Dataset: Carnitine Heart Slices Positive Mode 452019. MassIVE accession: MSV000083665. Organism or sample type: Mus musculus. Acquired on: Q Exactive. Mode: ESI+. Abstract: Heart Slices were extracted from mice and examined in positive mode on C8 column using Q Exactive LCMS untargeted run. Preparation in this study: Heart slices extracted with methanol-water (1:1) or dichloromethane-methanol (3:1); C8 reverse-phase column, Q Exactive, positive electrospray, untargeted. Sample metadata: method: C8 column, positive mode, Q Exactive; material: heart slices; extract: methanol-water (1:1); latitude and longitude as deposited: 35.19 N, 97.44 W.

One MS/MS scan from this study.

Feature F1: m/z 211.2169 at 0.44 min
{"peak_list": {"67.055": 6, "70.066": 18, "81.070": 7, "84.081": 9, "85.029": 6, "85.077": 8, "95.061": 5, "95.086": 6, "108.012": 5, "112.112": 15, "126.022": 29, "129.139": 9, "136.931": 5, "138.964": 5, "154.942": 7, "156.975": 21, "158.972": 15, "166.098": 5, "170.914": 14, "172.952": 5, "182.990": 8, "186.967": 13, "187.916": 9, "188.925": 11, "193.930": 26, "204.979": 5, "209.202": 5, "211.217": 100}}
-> By mass alone: 129.139 C7H17N2+, 112.112 C7H14N+, 95.086 C7H11+, 85.077 C4H9N2+, 84.081 C5H10N+, 81.070 C6H9+, 70.066 C4H8N+, 67.055 C5H7+. Often a marker: 84.081 (lysine or pipecolate immonium), 70.066 (proline immonium); isomers are possible.
